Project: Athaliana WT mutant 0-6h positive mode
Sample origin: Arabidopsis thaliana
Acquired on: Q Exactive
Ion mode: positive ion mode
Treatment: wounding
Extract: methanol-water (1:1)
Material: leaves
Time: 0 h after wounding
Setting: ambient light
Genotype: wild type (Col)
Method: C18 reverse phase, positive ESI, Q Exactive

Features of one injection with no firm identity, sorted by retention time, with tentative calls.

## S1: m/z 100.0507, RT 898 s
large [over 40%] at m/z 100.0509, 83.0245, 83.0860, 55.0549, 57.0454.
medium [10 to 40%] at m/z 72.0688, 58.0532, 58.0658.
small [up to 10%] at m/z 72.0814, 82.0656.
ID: Best ion formula, uncertain: C3H6N3O+.

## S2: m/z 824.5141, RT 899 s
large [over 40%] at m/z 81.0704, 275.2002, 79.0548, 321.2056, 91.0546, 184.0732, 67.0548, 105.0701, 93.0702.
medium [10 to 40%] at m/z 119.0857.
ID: Small ions: 119.0857 C9H11+, 105.0701 C8H9+, 93.0702 C7H9+, 91.0546 C7H7+, 81.0704 C6H9+, 79.0548 C6H7+, 67.0548 C5H7+. Possible markers: 91.0546 (benzyl or tropylium). No formula scored well. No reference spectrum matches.

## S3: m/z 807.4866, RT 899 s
large [over 40%] at m/z 81.0704 [C6H9+], 79.0547 [C6H7+], 275.2002 [C18H27O2+], 91.0546 [C7H7+], 67.0548 [C5H7+], 93.0703 [C7H9+], 321.2057 [C19H29O4+], 105.0702 [C8H9+].
medium [10 to 40%] at m/z 119.0856 [C9H11+], 95.0859 [C7H11+].
ID: Best ion formula, uncertain: C44H71O13+. Another ion of the same compound would help confirm this.
